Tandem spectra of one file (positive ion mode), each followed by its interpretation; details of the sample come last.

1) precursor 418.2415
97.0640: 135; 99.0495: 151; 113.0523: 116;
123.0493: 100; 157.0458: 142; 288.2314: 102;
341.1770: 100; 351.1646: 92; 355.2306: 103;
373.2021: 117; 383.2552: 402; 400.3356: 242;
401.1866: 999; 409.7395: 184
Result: The ion is C20H36NO8+. A better scan would help confirm this. Much of the strong signal is not assigned to this ion. Observed at 190 s.

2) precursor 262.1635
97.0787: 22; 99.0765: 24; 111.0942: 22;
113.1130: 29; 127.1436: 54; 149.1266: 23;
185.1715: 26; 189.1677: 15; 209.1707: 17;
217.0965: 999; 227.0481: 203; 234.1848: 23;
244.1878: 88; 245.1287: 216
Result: Best ion formula, uncertain: C12H24NO5+. This spectrum alone may not be enough to confirm it. Observed at 205 s.

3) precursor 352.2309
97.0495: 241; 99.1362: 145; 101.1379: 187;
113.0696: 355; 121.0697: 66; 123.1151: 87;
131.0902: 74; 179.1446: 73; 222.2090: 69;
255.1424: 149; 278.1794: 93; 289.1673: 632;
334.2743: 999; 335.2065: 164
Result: The ion is C16H34NO7+. A better scan would help confirm this. Observed at 198 s.

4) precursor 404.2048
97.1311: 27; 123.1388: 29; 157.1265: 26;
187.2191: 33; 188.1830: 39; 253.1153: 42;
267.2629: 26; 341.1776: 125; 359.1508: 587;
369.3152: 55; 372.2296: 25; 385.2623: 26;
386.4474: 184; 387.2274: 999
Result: Best ion formula, uncertain: C22H30NO6+. Another ion of the same compound would help confirm this. Much of the strong signal is not assigned to this ion. Observed at 201 s.

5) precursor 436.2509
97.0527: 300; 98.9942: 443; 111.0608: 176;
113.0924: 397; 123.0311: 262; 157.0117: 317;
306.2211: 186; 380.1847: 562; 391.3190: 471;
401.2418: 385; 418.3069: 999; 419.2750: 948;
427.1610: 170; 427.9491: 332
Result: Best ion formula, uncertain: C20H38NO9+. A better scan would help confirm this. Much of the strong signal is not assigned to this ion. Observed at 183 s.

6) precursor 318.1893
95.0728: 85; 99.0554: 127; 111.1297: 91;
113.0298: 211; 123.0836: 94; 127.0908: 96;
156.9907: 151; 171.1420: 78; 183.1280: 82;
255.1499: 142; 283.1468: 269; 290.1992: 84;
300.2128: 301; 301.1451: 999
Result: Best ion formula, uncertain: C15H28NO6+. A better scan would help confirm this. Much of the strong signal is not assigned to this ion. Observed at 205 s.

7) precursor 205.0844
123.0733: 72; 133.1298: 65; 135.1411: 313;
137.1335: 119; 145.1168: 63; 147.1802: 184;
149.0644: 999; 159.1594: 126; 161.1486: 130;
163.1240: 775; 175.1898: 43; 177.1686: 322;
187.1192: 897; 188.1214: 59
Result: Best ion formula, uncertain: C12H13O3+. A better scan would help confirm this. Much of the strong signal is not assigned to this ion. Observed at 222 s.

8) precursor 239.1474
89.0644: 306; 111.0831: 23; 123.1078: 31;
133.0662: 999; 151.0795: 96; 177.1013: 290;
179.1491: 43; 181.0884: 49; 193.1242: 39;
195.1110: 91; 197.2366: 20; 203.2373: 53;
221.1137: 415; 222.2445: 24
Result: The ion is C10H23O6+. A better scan would help confirm this. Much of the strong signal is not assigned to this ion. Observed at 202 s.

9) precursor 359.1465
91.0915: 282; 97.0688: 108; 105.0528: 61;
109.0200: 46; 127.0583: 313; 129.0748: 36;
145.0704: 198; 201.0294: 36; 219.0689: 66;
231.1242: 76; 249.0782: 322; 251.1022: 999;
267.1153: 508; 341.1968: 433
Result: The ion is C20H23O6+. A better scan would help confirm this. Much of the strong signal is not assigned to this ion. Observed at 198 s.

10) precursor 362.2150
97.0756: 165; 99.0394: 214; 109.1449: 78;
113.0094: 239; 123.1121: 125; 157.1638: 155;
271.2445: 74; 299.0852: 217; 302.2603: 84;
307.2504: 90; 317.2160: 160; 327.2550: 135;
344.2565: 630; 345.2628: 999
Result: Best ion formula, uncertain: C17H32NO7+. A better scan would help confirm this. Much of the strong signal is not assigned to this ion. Observed at 202 s.

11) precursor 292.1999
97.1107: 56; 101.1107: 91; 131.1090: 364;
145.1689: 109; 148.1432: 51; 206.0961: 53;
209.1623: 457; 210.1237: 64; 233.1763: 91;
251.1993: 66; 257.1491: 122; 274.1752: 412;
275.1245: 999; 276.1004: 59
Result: The ion is C16H26N3O2+. A better scan would help confirm this. Much of the strong signal is not assigned to this ion. Observed at 208 s.

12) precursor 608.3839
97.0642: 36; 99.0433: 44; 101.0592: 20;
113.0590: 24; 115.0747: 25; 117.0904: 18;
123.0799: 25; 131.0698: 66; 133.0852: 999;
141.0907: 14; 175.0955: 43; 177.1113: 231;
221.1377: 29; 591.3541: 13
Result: [M+NH4]+ of C26H54O14; best candidate, uncertain: HO-PEG13-OH, OCCOCCOCCOCCOCCOCCOCCOCCOCCOCCOCCOCCOCCO. Class: Organooxygen compounds. Observed at 207 s.
Peaks:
  99.0433: C5H7O2+
  131.0698: C6H11O3+
  133.0852: C6H13O3+
  175.0955: C8H15O4+
  177.1113: C8H17O4+
Structure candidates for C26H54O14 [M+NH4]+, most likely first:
  0.60 HO-PEG13-OH, OCCOCCOCCOCCOCCOCCOCCOCCOCCOCCOCCOCCOCCO
  0.40 none of these

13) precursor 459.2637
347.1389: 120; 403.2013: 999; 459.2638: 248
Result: Best ion formula, uncertain: C27H40O4P+. Observed at 176 s.
Peaks:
  347.1389: C19H24O4P+
  403.2013: C23H32O4P+ loss of C4H8
  459.2638: precursor

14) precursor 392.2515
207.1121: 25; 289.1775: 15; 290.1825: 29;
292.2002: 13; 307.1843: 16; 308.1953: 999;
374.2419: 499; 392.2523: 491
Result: Ion C21H34N3O4+, likely [M+H]+ of C21H33N3O4; structure open. A better scan would help confirm this. Observed at 213 s.
Peaks:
  308.1953: C16H26N3O3+ loss of C5H8O
  374.2419: C21H32N3O3+ loss of H2O
  392.2523: precursor

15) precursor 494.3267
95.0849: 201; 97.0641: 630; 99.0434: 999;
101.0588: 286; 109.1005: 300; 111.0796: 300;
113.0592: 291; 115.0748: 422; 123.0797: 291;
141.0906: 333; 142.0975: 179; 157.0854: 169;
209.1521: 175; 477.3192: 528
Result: Fragments with one fitting formula: 157.0854 C8H13O3+, 141.0906 C8H13O2+, 123.0797 C8H11O+, 115.0748 C6H11O2+, 113.0592 C6H9O2+, 109.1005 C8H13+, 99.0434 C5H7O2+, 97.0641 C6H9O+, 95.0849 C7H11+. Observed at 180 s.

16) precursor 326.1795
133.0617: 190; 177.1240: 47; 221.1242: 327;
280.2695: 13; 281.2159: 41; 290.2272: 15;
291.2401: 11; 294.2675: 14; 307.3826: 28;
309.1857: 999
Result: The ion is C13H28NO8+. A better scan would help confirm this. Much of the strong signal is not assigned to this ion. Observed at 212 s.

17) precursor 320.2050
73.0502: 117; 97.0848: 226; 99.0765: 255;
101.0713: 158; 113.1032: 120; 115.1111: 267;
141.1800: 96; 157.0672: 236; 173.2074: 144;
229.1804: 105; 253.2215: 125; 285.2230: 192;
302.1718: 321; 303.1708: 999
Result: The ion is C15H30NO6+. A better scan would help confirm this. Much of the strong signal is not assigned to this ion. Observed at 188 s.

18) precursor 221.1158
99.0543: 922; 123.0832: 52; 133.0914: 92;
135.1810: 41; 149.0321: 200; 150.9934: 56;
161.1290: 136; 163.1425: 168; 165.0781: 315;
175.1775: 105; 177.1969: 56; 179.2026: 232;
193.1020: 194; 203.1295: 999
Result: The ion is C13H17O3+. A better scan would help confirm this. Much of the strong signal is not assigned to this ion. Observed at 217 s.

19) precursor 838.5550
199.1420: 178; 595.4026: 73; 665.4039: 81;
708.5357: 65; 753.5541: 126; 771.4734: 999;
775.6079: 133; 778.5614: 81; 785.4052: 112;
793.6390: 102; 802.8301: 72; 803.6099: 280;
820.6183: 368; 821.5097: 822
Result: Best ion formula, uncertain: C46H81NO10P+. A better scan would help confirm this. Much of the strong signal is not assigned to this ion. Observed at 199 s.

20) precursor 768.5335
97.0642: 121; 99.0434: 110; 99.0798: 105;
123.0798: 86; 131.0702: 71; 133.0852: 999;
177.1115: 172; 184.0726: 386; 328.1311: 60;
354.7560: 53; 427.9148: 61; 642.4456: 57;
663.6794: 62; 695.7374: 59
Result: Fragments with one fitting formula: 133.0852 C6H13O3+, 131.0702 C6H11O3+, 123.0798 C8H11O+, 99.0798 C6H11O+, 99.0434 C5H7O2+, 97.0642 C6H9O+. Commonly read as 133.0852 (polyethylene glycol unit), though other structures fit. Observed at 207 s.

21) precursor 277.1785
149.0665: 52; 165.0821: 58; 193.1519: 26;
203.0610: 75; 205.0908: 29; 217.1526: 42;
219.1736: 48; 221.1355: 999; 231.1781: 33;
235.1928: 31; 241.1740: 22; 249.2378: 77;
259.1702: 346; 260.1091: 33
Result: The ion is C17H25O3+. A better scan would help confirm this. Much of the strong signal is not assigned to this ion. Observed at 220 s.

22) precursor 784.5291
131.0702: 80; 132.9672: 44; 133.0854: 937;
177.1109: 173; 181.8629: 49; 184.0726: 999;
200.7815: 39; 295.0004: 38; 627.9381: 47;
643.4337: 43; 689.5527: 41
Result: Fragments with one fitting formula: 133.0854 C6H13O3+, 131.0702 C6H11O3+. Commonly read as 133.0854 (polyethylene glycol unit), though other structures fit. Observed at 216 s.

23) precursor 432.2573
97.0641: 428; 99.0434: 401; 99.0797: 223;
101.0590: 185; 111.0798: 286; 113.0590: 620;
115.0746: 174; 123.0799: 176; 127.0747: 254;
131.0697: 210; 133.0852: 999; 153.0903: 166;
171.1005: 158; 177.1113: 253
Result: Ranked ion formulas (unconfirmed): C21H38NO8+ (score 0.74, explains 96%). Top candidate: [M+NH4]+ of C21H34O8. If C21H38NO8+: peaks explained: 177.1113 C8H17O4+, 171.1005 C9H15O3+, 153.0903 C9H13O2+, 133.0852 C6H13O3+, 131.0697 C6H11O3+, 127.0747 C7H11O2+, 123.0799 C8H11O+, 115.0746 C6H11O2+, 113.0590 C6H9O2+, 111.0798 C7H11O+, 101.0590 C5H9O2+, 99.0797 C6H11O+, 99.0434 C5H7O2+, 97.0641 C6H9O+. Observed at 184 s.

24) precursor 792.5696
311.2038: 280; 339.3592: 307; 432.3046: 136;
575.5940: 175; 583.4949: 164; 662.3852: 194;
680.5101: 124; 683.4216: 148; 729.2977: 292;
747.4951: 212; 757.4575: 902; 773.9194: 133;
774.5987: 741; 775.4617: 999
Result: Best ion formula, uncertain: C42H83NO10P+. Much of the strong signal is not assigned to this ion. Observed at 199 s.

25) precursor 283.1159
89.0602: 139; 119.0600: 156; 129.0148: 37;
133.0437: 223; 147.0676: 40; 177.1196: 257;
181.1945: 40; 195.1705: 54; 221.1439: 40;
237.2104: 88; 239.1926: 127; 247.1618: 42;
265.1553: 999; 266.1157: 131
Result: The ion is C14H19O6+. A better scan would help confirm this. Much of the strong signal is not assigned to this ion. Observed at 215 s.

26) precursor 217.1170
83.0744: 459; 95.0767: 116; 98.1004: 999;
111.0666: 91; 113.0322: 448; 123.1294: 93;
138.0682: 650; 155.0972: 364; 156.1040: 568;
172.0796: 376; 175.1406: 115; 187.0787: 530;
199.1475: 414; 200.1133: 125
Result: Best ion formula, uncertain: C9H17N2O4+. A better scan would help confirm this. Much of the strong signal is not assigned to this ion. Observed at 195 s.

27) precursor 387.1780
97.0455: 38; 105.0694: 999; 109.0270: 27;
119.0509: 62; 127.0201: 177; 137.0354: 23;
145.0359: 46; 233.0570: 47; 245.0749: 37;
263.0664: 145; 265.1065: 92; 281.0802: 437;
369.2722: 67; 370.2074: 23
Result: Tentatively Cc1ccc(C2OC3COC(c4ccc(C)cc4)OC3C(C(O)CO)O2)cc1 or a related isomer (C22H26O6, [M+H]+). Observed at 201 s.
Peaks:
  105.0694: C8H9+
  265.1065: C14H17O5+
Structure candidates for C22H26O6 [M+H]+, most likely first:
  0.26 Cc1ccc(C2OC3COC(c4ccc(C)cc4)OC3C(C(O)CO)O2)cc1
  0.74 none of these

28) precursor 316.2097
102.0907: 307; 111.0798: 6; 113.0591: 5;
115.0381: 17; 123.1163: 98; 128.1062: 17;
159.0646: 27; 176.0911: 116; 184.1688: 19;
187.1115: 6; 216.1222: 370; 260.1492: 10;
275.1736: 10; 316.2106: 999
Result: Tentatively COC(=O)CCC(=O)OCCN1C(C)(C)CC(O)CC1(C)C or a related isomer (C16H29NO5, [M+H]+). Class: Fatty Acyls. Observed at 215 s.
Peaks:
  102.0907: C5H12NO+
  115.0381: C5H7O3+
  123.1163: C9H15+
  128.1062: C7H14NO+
  159.0646: C7H11O4+
  176.0911: C7H14NO4+
  184.1688: C11H22NO+
  216.1222: C10H18NO4+
  316.2106: precursor
Structure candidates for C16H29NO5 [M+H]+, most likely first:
  0.37 COC(=O)CCC(=O)OCCN1C(C)(C)CC(O)CC1(C)C
  0.07 C=C(CC(=O)OC)OOCCN1C(C)(C)CC(O)CC1(C)C
  0.05 COC(=O)CCC(=O)OCCN1C(C)(C)CCC(O)C1(C)C
  0.51 none of these

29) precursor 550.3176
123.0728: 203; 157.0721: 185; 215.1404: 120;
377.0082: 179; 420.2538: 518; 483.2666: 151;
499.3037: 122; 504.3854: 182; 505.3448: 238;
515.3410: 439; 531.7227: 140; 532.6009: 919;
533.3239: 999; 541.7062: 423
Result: No confident match or formula. Observed at 193 s.

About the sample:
Sample origin: Homo sapiens
MS platform: LTQ Orbitrap Velos
Sample metadata: method: lipidomics, positive mode, HSS T3 column, LTQ Orbitrap Velos; time: 12 h; material: primary human microvascular endothelial cells; treatment: icMERS-CoV infection; extract: MPLEx chloroform phase (lipids)
Study: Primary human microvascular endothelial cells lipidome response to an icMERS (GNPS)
